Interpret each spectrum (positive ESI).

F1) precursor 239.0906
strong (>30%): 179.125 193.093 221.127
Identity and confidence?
Ion formula C12H15O5+; adduct and structure open. A better scan would help confirm this. Much of the strong signal is not assigned to this ion. Elutes at 623 s.

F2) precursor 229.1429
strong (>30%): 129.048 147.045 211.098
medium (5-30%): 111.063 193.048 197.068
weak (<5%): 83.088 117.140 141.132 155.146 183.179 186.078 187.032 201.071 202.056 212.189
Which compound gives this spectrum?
Tentative composition C12H21O4+. A better scan would help confirm this. Much of the strong signal is not assigned to this ion. Elutes at 623 s.

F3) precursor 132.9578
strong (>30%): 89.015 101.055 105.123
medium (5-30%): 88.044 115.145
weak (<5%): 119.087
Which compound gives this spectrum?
Likely inorganic or metal-containing ion. A better scan would help confirm this. Confidence 0.63. Elutes at 623 s.

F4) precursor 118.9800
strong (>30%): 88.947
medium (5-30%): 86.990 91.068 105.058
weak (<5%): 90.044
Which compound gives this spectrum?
Likely inorganic or metal-containing ion. A better scan would help confirm this. Confidence 0.78. Elutes at 623 s.

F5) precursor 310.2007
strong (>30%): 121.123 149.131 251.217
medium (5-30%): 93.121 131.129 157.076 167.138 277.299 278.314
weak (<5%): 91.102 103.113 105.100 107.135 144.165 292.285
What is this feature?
Tentative composition C15H29NNaO4+. This ion alone may not settle the call. Much of the strong signal is not assigned to this ion. Elutes at 623 s.

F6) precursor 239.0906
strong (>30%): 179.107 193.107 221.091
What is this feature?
Tentative composition C12H15O5+. A better scan would help confirm this. Much of the strong signal is not assigned to this ion. Elutes at 624 s.

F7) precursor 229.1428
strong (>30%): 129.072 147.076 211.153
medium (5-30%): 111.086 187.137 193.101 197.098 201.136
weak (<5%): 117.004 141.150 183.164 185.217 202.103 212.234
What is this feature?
Ion formula C12H21O4+; adduct and structure open. A better scan would help confirm this. Much of the strong signal is not assigned to this ion. Elutes at 624 s.

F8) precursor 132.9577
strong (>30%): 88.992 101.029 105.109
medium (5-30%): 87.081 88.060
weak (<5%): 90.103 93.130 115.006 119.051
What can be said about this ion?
Likely inorganic or metal-containing ion. A better scan would help confirm this. Confidence 0.71. Elutes at 624 s.

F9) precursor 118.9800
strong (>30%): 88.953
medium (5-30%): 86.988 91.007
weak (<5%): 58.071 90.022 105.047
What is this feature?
Likely inorganic or metal-containing ion. A better scan would help confirm this. Confidence 0.78. Elutes at 624 s.

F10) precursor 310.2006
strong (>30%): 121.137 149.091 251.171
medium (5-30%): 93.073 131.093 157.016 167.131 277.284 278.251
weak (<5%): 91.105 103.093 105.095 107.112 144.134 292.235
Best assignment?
Tentative composition C15H29NNaO4+. This ion alone may not settle the call. Much of the strong signal is not assigned to this ion. Elutes at 624 s.

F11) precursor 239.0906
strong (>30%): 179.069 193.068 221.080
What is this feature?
Tentative composition C12H15O5+. A better scan would help confirm this. Confidence 0.59. Elutes at 625 s.
Peaks:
- 179.069 C10H11O3+ (loss of C2H4O2)
- 221.080 C12H13O4+ (loss of H2O)

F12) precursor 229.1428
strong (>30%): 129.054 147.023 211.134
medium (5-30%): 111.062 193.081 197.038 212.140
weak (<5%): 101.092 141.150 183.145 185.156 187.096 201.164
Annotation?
Ion C12H21O4+, likely [M+H]+ of C12H20O4; structure open. A better scan would help confirm this. Confidence 0.71. Elutes at 625 s.
Peaks:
- 129.054 C6H9O3+
- 211.134 C12H19O3+ (loss of H2O)

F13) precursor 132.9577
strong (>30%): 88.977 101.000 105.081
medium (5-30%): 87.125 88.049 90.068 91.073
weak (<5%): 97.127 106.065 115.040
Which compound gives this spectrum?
Likely inorganic or metal-containing ion. A better scan would help confirm this. Confidence 0.74. Elutes at 625 s.

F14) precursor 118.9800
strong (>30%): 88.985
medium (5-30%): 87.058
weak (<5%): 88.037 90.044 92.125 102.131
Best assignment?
Likely inorganic or metal-containing ion. A better scan would help confirm this. Confidence 0.78. Elutes at 625 s.

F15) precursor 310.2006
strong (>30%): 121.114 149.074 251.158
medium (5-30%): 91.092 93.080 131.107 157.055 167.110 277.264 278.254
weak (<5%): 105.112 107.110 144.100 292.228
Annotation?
Tentative composition C15H29NNaO4+. This ion alone may not settle the call. Much of the strong signal is not assigned to this ion. Elutes at 626 s.

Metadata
Organism or sample type: Homo sapiens
Instrument: LTQ Orbitrap Velos (Thermo Scientific)
Material: maternal plasma
Dataset: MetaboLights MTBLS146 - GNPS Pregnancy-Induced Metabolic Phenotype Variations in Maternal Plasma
